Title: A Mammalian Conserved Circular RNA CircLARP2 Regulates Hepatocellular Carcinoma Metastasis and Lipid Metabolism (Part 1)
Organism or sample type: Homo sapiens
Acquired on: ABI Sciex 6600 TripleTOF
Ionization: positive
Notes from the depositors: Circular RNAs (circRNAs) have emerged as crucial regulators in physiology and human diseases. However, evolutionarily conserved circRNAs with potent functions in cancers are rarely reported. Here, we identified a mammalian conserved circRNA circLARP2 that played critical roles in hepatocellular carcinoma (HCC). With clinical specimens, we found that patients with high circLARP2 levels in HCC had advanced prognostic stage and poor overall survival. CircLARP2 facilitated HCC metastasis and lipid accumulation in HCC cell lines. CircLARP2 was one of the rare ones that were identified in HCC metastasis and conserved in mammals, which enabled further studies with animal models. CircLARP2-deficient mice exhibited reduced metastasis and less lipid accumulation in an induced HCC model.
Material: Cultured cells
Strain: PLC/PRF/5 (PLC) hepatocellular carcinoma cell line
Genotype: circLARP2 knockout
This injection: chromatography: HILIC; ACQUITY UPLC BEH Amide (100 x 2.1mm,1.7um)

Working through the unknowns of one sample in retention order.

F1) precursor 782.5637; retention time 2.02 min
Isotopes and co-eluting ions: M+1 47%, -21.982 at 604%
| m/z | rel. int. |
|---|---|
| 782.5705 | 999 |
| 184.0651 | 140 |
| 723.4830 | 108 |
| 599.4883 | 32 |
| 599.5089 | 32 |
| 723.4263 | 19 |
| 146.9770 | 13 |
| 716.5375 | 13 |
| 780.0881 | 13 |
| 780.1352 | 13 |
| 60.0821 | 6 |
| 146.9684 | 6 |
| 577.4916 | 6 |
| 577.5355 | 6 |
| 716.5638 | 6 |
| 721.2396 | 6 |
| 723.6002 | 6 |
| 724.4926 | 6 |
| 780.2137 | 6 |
Likely formula C42H82NO8P ([M+Na]+, ion C42H82NNaO8P+). Likely class: Glycerophospholipids.
Assigned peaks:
- 782.5705: C42H82NNaO8P+ precursor
- 724.4926: C38H72NNaO8P+ (loss of C4H10)
- 716.5638: C40H79NO7P+ (loss of C2H3NaO)
- 599.5089: C34H73NaO4P+ (loss of C8H9NO4)
- 60.0821: C3H10N+

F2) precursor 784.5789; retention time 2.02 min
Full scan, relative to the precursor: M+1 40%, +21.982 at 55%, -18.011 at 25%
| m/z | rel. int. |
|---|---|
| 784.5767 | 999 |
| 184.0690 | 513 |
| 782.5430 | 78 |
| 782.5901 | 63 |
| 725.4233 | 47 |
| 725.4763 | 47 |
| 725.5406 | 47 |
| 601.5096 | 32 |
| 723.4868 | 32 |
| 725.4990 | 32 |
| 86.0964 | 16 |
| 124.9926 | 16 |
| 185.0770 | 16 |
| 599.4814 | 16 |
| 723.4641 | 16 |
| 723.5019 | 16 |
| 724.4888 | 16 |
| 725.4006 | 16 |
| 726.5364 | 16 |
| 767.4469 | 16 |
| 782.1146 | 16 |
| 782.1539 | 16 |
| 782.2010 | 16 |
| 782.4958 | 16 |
Best ion formula, uncertain: C44H83NO8P+.

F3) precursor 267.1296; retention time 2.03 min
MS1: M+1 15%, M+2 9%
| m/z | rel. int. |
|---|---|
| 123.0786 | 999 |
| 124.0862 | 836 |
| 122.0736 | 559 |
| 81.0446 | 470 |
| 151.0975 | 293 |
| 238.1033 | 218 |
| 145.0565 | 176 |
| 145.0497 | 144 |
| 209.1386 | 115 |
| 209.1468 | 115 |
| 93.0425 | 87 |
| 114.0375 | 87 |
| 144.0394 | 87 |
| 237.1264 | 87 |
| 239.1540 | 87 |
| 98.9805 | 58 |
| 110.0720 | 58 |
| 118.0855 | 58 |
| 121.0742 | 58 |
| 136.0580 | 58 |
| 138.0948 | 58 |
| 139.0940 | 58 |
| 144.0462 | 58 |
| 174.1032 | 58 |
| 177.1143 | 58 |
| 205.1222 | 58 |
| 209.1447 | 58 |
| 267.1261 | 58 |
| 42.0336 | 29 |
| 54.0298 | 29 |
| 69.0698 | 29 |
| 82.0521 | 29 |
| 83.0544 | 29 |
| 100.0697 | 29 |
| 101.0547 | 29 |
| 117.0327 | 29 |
Best ion formula, uncertain: C12H19N4OS+.
Assigned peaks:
- 267.1261: C12H19N4OS+ precursor
- 209.1386: C10H17N4O+ (loss of C2H2S)
- 174.1032: C10H12N3+ (loss of C2H7NOS)
- 151.0975: C7H11N4+ (loss of C5H8OS)
- 145.0497: C7H5N4+ (loss of C5H14OS)
- 124.0862: C6H10N3+ (loss of C6H9NOS)
- 122.0736: C3H12N3S+ (loss of C9H7NO)
- 114.0375: C5H8NS+ (loss of C7H11N3O)
- 110.0720: C5H8N3+ (loss of C7H11NOS)
- 81.0446: C4H5N2+ (loss of C8H14N2OS)

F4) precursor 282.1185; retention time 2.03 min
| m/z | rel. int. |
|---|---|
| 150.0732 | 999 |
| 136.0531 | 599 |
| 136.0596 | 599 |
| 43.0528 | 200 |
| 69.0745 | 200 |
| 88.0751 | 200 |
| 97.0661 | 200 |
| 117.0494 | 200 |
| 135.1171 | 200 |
Composition C11H16N5O4+; not identified further. This scan alone may not settle the call. The spectrum may be mixed.
Assigned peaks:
- 136.0596: C4H10NO4+ (loss of C7H6N4)
- 97.0661: C6H9O+ (loss of C5H7N5O3)
- 88.0751: C4H10NO+ (loss of C7H6N4O3)
- 43.0528: C3H7+

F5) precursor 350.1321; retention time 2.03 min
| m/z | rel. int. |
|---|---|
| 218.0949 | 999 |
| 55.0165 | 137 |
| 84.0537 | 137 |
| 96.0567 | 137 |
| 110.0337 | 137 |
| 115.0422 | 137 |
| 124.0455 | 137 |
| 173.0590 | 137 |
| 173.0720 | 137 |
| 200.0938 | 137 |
Fragments with one fitting formula: 110.0337 C4H4N3O+, 55.0165 C3H3O+.

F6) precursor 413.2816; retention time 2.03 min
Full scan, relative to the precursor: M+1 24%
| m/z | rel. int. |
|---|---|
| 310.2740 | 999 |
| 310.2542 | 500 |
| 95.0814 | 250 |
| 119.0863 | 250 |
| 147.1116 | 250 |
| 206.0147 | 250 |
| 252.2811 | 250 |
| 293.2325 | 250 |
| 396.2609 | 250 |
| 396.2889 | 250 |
Fragments with one fitting formula: 147.1116 C6H15N2O2+, 119.0863 C9H11+.

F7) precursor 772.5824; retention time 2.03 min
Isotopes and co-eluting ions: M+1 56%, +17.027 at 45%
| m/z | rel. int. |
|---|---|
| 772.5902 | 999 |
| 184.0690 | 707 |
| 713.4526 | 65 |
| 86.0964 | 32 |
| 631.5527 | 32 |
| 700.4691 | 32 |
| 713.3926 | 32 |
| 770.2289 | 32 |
Composition C43H83NO8P+; not identified further. This scan alone may not settle the call.

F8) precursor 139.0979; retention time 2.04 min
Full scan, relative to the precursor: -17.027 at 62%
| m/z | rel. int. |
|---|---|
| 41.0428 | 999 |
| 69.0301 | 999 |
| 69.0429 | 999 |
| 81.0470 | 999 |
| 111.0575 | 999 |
Best ion formula, uncertain: C6H11N4+. Some main peaks are unassigned, so the spectrum may be mixed.

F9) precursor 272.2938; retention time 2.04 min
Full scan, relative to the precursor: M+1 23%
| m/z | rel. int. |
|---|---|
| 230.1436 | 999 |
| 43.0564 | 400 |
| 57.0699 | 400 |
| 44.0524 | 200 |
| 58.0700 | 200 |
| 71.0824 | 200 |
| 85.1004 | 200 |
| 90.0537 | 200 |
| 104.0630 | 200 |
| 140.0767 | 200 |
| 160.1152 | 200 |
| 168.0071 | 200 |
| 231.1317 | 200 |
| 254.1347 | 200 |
Fragments with one fitting formula: 85.1004 C6H13+, 57.0699 C4H9+.

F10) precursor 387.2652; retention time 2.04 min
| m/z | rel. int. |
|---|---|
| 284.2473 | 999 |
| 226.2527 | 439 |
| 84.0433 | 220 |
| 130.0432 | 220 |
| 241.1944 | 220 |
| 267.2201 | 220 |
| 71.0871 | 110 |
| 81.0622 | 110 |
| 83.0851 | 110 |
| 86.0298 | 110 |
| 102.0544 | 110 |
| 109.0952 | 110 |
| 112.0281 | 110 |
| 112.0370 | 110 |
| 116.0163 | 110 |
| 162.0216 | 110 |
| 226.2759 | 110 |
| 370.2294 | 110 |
Fragments with one fitting formula: 102.0544 C4H8NO2+, 83.0851 C6H11+.

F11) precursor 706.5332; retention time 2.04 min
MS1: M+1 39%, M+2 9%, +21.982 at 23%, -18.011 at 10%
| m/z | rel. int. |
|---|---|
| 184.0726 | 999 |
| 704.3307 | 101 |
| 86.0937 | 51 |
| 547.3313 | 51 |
Probably PC 30:0, C38H76NO8P, as [M+H]+. This scan alone may not settle the call.
Assigned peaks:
- 184.0726: C5H15NO4P+

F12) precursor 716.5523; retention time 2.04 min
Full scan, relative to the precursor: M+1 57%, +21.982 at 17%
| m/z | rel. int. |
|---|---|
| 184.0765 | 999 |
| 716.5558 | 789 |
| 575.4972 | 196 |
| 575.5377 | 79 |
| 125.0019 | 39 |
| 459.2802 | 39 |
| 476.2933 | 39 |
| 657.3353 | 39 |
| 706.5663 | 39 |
Composition C40H79NO7P+; not identified further. Likely class: Glycerophospholipids. This scan alone may not settle the call.
Assigned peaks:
- 716.5558: C40H79NO7P+ precursor
- 575.5377: C38H71O3+ (loss of C2H8NO4P)
- 184.0765: C12H10NO+

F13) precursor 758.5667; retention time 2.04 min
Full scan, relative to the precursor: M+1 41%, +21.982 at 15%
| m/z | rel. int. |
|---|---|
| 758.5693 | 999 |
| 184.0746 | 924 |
Composition C42H81NO8P+; not identified further. Likely class: Glycerophospholipids.

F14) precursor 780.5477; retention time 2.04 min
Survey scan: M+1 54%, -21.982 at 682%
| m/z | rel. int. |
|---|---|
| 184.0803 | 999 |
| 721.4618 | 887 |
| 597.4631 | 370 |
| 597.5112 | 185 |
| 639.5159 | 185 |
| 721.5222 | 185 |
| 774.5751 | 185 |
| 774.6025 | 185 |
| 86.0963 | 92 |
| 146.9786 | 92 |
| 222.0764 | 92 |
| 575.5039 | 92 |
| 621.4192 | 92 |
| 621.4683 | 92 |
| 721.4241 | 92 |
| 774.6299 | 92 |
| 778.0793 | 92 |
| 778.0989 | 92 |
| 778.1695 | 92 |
Composition C42H80NNaO8P+; not identified further. Another ion of the same compound would help confirm this.

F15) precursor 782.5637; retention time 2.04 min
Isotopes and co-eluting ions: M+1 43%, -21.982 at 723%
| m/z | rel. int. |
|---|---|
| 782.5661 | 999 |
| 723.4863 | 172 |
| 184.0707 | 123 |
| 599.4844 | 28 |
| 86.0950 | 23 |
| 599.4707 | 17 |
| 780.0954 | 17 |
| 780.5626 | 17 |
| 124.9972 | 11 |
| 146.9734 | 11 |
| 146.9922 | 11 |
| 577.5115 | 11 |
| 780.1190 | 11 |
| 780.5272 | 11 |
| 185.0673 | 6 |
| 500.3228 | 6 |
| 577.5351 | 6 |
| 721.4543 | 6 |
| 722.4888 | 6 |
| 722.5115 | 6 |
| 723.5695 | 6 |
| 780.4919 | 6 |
Probably PC 34:1, C42H82NO8P, as [M+Na]+.
Assigned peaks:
- 782.5661: C42H82NNaO8P+ precursor
- 723.4863: C39H73NaO8P+ (loss of C3H9N)
- 86.0950: C5H12N+

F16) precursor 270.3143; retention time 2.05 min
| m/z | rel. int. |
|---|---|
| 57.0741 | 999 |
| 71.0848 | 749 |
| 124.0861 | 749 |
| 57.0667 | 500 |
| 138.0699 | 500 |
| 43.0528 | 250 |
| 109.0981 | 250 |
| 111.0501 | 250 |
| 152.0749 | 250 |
Best ion formula, uncertain: C18H40N+. Some main peaks are unassigned, so the spectrum may be mixed.
